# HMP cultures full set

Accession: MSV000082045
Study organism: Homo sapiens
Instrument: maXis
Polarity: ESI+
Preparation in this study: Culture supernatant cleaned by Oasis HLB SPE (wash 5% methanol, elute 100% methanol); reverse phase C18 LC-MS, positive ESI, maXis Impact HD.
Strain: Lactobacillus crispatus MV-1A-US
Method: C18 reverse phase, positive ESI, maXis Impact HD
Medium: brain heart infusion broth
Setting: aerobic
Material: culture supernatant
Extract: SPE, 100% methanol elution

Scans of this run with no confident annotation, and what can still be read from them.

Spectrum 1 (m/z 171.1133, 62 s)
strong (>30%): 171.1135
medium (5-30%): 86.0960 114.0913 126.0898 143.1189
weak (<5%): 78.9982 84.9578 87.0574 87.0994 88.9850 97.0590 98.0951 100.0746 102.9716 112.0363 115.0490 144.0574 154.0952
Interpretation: C8H15N2O2+; most likely C8H14N2O2 as [M+H]+. No structure assigned. Likely class: Carboxylic acids and derivatives. A better scan would help confirm this. Confidence 0.91.
Annotated peaks: 86.0960 = C5H12N+ | 114.0913 = C6H12NO+ | 143.1189 = C7H15N2O+ | 171.1135 = C8H15N2O2+ precursor
Possible structures for C8H14N2O2 [M+H]+ (probability): 3-(2-methylpropyl)piperazine-2,5-dione, CC(C)CC1NC(=O)CNC1=O: 32% | CCC(C)C1NC(=O)CNC1=O: 14% | not listed: 54%

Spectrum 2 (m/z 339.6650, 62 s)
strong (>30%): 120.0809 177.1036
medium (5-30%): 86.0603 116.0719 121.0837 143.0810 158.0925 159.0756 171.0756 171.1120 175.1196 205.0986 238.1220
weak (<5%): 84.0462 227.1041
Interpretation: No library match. Formula: undetermined. Fragments with one fitting formula: 116.0719 C5H10NO2+, 86.0603 C4H8NO+.

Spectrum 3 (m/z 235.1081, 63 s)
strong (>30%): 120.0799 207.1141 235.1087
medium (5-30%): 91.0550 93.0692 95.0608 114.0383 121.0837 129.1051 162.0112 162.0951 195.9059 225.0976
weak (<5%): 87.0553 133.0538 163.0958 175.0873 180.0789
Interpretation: C12H15N2O3+; most likely C12H14N2O3 as [M+H]+. No structure assigned. Confidence 0.89.
Annotated peaks: 87.0553 = C3H7N2O+ | 91.0550 = C7H7+ | 93.0692 = C7H9+ | 95.0608 = C5H7N2+ | 175.0873 = C10H11N2O+ | 207.1141 = C11H15N2O2+ | 235.1087 = C12H15N2O3+ precursor
Possible structures (probability): CYCLO(-PHE-SER), O=C1NC(Cc2ccccc2)C(=O)NC1CO as [M+H]+: 9% | Ser-phe, NC(CO)C(=O)NC(Cc1ccccc1)C(=O)O as [M+H-H2O]+: 4% | not listed: 87%

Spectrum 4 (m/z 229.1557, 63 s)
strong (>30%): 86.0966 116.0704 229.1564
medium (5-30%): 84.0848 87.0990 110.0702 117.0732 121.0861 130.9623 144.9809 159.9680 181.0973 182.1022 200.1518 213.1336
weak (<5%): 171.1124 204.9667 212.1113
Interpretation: C11H21N2O3+; most likely C11H20N2O3 as [M+H]+. No structure assigned. A better scan would help confirm this. Confidence 0.88.
Annotated peaks: 86.0966 = C5H12N+ | 116.0704 = C5H10NO2+ | 121.0861 = C5H13O3+ | 171.1124 = C8H15N2O2+ | 181.0973 = C9H13N2O2+ | 229.1564 = C11H21N2O3+ precursor
Possible structures for C11H20N2O3 [M+H]+ (probability): H-Ile-Pro-OH, CCC(C)C(N)C(=O)N1CCCC1C(=O)O: 11% | Leucylproline, CC(C)CC(N)C(=O)N1CCCC1C(=O)O: 6% | not listed: 83%

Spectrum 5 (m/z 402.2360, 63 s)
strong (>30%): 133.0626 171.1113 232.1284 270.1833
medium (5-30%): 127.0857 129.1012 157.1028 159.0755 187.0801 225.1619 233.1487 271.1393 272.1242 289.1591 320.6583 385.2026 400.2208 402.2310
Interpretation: C17H32N5O6+; most likely C17H31N5O6 as [M+H]+. No structure assigned. A better scan would help confirm this. Confidence 0.91.
Annotated peaks: 133.0626 = C7H7N3+• | 225.1619 = C12H21N2O2+ | 232.1284 = C9H18N3O4+ | 271.1393 = C11H19N4O4+ | 272.1242 = C11H18N3O5+ | 402.2310 = C17H32N5O6+ precursor
Possible structures for C17H31N5O6 [M+H]+ (probability): CCC(C)C(N)C(=O)NCC(=O)NC(C(=O)NC(CC(N)=O)C(=O)O)C(C)C (in silico): 6% | CC(C)CC(N)C(=O)NCC(=O)NC(C(=O)NC(CC(N)=O)C(=O)O)C(C)C (in silico): 6% | not listed: 88%

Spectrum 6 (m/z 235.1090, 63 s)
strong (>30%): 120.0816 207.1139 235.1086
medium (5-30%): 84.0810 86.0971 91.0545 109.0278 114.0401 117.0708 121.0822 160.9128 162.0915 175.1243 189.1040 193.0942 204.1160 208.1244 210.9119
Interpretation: Ion formula probably C12H15N2O3+. Confidence 0.57.
Annotated peaks: 84.0810 = C5H10N+ | 91.0545 = C7H7+ | 109.0278 = C6H5O2+ | 117.0708 = C9H9+ | 162.0915 = C10H12NO+ | 189.1040 = C11H13N2O+ | 207.1139 = C11H15N2O2+ | 235.1086 = C12H15N2O3+ precursor

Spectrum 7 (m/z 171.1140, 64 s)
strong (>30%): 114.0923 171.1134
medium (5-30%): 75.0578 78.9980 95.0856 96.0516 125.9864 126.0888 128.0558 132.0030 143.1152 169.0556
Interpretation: Ion formula C8H15N2O2+; adduct and structure open. A better scan would help confirm this.

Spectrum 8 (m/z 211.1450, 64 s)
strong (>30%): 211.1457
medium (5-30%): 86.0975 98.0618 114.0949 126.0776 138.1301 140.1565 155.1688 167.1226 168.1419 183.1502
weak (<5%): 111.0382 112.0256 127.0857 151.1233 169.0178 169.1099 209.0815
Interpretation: [M+H]+ of C11H18N2O2; probably Cyclo(proline-leucine), CC(C)CC1NC(=O)C2CCCN2C1=O or a near isomer.
